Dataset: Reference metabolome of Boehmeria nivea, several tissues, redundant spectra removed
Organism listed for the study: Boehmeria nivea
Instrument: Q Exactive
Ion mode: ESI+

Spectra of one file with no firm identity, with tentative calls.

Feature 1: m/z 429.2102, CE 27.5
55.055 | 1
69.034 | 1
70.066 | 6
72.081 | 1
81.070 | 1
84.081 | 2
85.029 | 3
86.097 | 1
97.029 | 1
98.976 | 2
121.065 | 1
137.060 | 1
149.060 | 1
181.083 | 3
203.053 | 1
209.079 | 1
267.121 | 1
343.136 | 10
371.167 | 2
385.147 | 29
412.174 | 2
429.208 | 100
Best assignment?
By mass alone: 85.029 C4H5O2+, 84.081 C5H10N+, 72.081 C4H10N+. No confident formula. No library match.

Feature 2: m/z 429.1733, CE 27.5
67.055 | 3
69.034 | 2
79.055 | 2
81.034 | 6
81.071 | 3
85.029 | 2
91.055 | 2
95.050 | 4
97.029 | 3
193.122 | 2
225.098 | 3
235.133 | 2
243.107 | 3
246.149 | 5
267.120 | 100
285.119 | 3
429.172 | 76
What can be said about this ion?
Ion formula probably C18H30NaO10+. Estimated probability 0.51.
Fragment ions: 429.172: precursor; 267.120: C12H20NaO5+; 81.034: C5H5O+

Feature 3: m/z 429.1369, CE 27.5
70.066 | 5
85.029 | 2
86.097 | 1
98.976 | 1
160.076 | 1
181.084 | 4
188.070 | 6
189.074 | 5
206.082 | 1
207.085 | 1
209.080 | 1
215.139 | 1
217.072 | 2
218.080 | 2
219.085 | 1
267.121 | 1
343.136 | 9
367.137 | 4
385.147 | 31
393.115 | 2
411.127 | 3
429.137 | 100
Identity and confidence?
Precursor loses C3H2O3 to 343.136. By mass alone: 85.029 C4H5O2+. No confident formula. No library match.

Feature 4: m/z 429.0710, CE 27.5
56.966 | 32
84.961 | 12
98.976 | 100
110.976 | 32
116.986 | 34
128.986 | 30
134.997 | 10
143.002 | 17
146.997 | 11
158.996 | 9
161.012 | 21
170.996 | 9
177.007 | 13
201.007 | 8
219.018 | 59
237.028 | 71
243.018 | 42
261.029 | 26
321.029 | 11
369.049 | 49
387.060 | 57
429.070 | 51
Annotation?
Reads as calcium adduct ion (CaC16H21O11+). Estimated probability 0.79.

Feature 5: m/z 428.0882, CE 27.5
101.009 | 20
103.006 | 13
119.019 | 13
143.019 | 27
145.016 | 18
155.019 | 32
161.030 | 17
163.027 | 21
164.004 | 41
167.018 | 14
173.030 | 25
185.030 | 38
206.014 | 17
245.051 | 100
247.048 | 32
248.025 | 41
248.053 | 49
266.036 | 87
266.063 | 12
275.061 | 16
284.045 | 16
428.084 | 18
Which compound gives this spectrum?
Precursor loses C6H10O5 to 266.036, C6H12O6 to 248.025. No confident formula. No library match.

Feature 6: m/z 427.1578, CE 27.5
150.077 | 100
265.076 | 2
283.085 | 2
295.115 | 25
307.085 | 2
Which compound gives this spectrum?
[M+H]+ of C16H22N6O8; best candidate, uncertain: CC(O)C(NC(=O)N(C)c1ncnc2c1ncn2C1OC(CO)C(O)C1O)C(=O)O. Estimated probability 0.51.
Possible structures for C16H22N6O8 [M+H]+ (probability): 51% CC(O)C(NC(=O)N(C)c1ncnc2c1ncn2C1OC(CO)C(O)C1O)C(=O)O; 49% other

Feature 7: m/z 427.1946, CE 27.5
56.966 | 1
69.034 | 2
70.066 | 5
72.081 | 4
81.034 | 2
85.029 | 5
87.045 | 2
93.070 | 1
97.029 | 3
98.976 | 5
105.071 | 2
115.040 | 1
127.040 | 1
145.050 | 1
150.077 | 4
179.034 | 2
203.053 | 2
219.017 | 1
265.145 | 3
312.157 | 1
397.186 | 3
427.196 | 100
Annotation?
Precursor loses CH2O to 397.186. By mass alone: 127.040 C6H7O3+, 115.040 C5H7O3+, 105.071 C8H9+, 97.029 C5H5O2+, 93.070 C7H9+, 87.045 C4H7O2+, 85.029 C4H5O2+, 72.081 C4H10N+. No confident formula. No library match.

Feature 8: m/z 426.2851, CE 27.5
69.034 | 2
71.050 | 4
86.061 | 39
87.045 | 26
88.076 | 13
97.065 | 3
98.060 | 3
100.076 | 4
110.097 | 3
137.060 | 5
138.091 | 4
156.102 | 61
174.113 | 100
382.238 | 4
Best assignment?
Ion formula probably C23H40NO6+. Estimated probability 0.66.
Fragment ions: 174.113: C8H16NO3+; 156.102: C8H14NO2+; 137.060: C8H9O2+; 88.076: C4H10NO+; 87.045: C4H7O2+; 86.061: C4H8NO+; 71.050: C4H7O+

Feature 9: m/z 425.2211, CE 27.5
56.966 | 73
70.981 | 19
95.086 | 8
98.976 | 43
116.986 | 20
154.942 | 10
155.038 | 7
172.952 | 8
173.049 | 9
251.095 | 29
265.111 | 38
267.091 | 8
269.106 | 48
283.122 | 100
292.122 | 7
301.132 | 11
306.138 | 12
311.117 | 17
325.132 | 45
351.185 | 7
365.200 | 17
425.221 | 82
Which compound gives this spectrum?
By mass alone: 95.086 C7H11+. No confident formula. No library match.

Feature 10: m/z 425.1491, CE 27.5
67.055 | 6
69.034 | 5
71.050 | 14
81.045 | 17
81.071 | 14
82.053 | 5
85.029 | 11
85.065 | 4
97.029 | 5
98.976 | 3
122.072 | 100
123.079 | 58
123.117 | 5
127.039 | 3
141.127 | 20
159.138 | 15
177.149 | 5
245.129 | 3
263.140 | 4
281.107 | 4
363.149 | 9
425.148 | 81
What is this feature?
Formula candidates: C18H25N4O6S+, score 0.55. Top candidate: [M+H]+ of C18H24N4O6S. Under C18H25N4O6S+: fragments: 363.149 C17H23N4O3S+, 263.140 C14H19N2O3+, 159.138 C9H19O2+, 141.127 C9H17O+, 123.117 C9H15+, 122.072 C6H8N3+, 97.029 C5H5O2+, 85.029 C4H5O2+, 81.071 C6H9+, 81.045 C4H5N2+, 71.050 C4H7O+, 69.034 C4H5O+, 67.055 C5H7+. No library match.

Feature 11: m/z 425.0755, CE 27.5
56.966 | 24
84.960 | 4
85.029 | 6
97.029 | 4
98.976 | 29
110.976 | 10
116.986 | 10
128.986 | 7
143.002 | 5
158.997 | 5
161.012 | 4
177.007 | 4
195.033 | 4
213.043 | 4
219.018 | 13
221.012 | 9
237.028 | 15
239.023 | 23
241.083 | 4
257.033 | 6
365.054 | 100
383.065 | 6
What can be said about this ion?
Reads as calcium adduct ion (CaC17H21O10+). Estimated probability 0.85.

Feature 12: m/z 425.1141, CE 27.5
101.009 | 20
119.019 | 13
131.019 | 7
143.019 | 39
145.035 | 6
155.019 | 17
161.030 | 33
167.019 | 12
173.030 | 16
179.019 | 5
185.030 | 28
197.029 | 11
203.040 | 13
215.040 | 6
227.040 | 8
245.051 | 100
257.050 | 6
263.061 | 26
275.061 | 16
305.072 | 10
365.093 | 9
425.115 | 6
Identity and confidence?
Precursor loses C6H10O5 to 263.061, C6H12O6 to 245.051, C12H20O10 to 101.009. No confident formula. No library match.

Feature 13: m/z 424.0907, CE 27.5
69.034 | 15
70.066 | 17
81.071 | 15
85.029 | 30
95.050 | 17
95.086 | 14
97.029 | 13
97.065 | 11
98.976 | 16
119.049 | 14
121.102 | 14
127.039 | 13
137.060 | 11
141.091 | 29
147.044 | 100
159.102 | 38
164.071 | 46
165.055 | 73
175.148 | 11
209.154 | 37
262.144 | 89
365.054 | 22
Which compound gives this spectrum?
Ion formula probably C15H22NO11S+. Estimated probability 0.59.
Fragment ions: 365.054: C13H17O10S+; 209.154: C13H21O2+; 175.148: C13H19+; 165.055: C9H9O3+; 164.071: C9H10NO2+; 159.102: C8H15O3+; 147.044: C9H7O2+; 141.091: C8H13O2+; 137.060: C8H9O2+; 127.039: C6H7O3+; 121.102: C9H13+; 119.049: C8H7O+; 98.976: H3O4S+; 97.065: C6H9O+; 97.029: C5H5O2+; 95.086: C7H11+; 95.050: C6H7O+; 85.029: C4H5O2+; 81.071: C6H9+; 69.034: C4H5O+

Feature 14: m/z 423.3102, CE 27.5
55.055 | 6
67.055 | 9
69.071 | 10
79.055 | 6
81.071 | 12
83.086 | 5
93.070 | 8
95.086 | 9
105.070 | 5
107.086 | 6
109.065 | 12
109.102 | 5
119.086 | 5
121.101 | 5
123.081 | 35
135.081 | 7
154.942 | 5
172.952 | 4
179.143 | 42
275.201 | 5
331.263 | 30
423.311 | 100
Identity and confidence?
C25H43O5+; most likely C25H42O5 as [M+H]+. No structure assigned. Estimated probability 0.82.
Possible structures for C25H42O5 [M+H]+ (probability): 16% CCCCCc1oc(C=CCCCCCCCCC(=O)OCC(O)CO)c(C)c1C (in silico); 84% other
Fragment ions: 423.311: precursor; 331.263: C22H35O2+; 275.201: C18H27O2+; 179.143: C12H19O+; 135.081: C9H11O+; 123.081: C8H11O+; 121.101: C9H13+; 119.086: C9H11+; 109.102: C8H13+; 109.065: C7H9O+; 107.086: C8H11+; 105.070: C8H9+; 95.086: C7H11+; 93.070: C7H9+; 83.086: C6H11+; 81.071: C6H9+; 79.055: C6H7+; 69.071: C5H9+; 67.055: C5H7+; 55.055: C4H7+

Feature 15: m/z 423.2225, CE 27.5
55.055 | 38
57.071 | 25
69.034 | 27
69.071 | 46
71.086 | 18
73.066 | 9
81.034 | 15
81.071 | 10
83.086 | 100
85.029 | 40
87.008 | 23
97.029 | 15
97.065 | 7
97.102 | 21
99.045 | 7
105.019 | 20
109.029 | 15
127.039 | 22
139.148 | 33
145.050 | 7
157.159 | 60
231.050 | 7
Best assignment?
C19H35O10+; most likely C19H34O10 as [M+H]+. No structure assigned. Estimated probability 0.84.
Fragment ions: 231.050: C9H11O7+; 157.159: C10H21O+; 145.050: C6H9O4+; 139.148: C10H19+; 127.039: C6H7O3+; 109.029: C6H5O2+; 105.019: C3H5O4+; 99.045: C5H7O2+; 97.102: C7H13+; 97.065: C6H9O+; 97.029: C5H5O2+; 87.008: C3H3O3+; 85.029: C4H5O2+; 83.086: C6H11+; 81.071: C6H9+; 81.034: C5H5O+; 73.066: C4H9O+; 71.086: C5H11+; 69.071: C5H9+; 69.034: C4H5O+; 57.071: C4H9+; 55.055: C4H7+

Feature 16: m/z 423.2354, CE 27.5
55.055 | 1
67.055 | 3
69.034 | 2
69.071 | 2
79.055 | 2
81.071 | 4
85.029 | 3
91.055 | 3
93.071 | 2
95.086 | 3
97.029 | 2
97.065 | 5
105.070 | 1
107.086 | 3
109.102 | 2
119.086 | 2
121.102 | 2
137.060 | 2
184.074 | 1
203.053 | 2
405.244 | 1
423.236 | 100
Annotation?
By mass alone: 121.102 C9H13+, 119.086 C9H11+, 109.102 C8H13+, 107.086 C8H11+, 105.070 C8H9+, 97.065 C6H9O+, 97.029 C5H5O2+, 95.086 C7H11+, 93.071 C7H9+, 91.055 C7H7+, 81.071 C6H9+, 79.055 C6H7+. Commonly read as 91.055 (benzyl or tropylium), though other structures fit. No confident formula. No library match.

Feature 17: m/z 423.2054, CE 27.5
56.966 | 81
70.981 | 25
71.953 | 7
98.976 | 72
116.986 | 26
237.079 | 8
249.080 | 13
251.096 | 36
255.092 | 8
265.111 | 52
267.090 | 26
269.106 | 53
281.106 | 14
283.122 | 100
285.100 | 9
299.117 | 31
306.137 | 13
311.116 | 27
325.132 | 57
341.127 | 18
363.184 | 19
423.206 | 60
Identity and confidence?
Reads as calcium adduct ion (CaC18H38NO5Cl+). Estimated probability 0.57.

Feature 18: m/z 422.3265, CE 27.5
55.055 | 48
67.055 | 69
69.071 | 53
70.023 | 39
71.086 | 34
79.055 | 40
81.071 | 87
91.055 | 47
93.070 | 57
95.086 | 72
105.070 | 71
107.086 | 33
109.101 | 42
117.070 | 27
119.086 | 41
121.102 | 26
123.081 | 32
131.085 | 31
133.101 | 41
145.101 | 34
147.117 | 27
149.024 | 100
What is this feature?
C25H44NO4+; most likely C25H40O4 as [M+NH4]+. No structure assigned. Estimated probability 0.84.
Fragment ions: 149.024: C8H5O3+; 147.117: C11H15+; 145.101: C11H13+; 133.101: C10H13+; 131.085: C10H11+; 123.081: C8H11O+; 121.102: C9H13+; 119.086: C9H11+; 117.070: C9H9+; 109.101: C8H13+; 107.086: C8H11+; 105.070: C8H9+; 95.086: C7H11+; 93.070: C7H9+; 91.055: C7H7+; 81.071: C6H9+; 79.055: C6H7+; 71.086: C5H11+; 69.071: C5H9+; 67.055: C5H7+; 55.055: C4H7+

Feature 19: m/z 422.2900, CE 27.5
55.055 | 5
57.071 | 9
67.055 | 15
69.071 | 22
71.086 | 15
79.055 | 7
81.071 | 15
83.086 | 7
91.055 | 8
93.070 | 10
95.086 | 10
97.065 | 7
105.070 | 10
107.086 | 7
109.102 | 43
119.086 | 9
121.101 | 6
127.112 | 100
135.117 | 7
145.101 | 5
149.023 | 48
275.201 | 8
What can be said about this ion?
Formula candidates: C24H40NO5+, score 0.80. Under C24H40NO5+: main product ions: 275.201 C18H27O2+, 149.023 C8H5O3+, 145.101 C11H13+, 135.117 C10H15+, 127.112 C8H15O+, 121.101 C9H13+, 119.086 C9H11+, 109.102 C8H13+, 107.086 C8H11+, 105.070 C8H9+, 97.065 C6H9O+, 95.086 C7H11+, 93.070 C7H9+, 91.055 C7H7+, 83.086 C6H11+, 81.071 C6H9+, 79.055 C6H7+, 71.086 C5H11+, 69.071 C5H9+, 67.055 C5H7+, 57.071 C4H9+, 55.055 C4H7+. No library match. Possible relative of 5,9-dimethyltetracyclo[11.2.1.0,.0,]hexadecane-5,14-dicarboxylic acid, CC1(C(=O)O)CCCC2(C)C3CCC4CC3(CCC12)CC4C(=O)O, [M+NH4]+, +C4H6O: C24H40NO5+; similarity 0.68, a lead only.

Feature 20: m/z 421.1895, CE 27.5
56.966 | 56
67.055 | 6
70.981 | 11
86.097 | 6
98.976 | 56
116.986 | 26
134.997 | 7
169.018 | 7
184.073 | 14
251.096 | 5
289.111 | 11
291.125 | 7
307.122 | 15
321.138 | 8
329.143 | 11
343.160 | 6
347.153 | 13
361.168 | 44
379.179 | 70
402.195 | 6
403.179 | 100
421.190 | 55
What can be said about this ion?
Precursor loses H2O to 403.179, C2H2O to 379.179. By mass alone: 86.097 C5H12N+. No confident formula. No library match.

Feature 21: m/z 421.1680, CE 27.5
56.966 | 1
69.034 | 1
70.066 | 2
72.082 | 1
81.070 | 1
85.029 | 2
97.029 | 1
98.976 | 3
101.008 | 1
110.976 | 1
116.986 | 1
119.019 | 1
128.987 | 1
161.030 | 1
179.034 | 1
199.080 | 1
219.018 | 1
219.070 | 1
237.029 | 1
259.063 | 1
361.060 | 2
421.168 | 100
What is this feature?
By mass alone: 97.029 C5H5O2+, 85.029 C4H5O2+, 81.070 C6H9+. No confident formula. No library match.

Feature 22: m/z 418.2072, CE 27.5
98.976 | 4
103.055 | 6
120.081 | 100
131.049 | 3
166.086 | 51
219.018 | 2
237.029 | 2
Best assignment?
Formula candidates: C19H32NO9+, score 0.88. Top candidate: [M+NH4]+ of C19H28O9. Under C19H32NO9+: main product ions: 166.086 C9H12NO2+, 103.055 C8H7+. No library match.
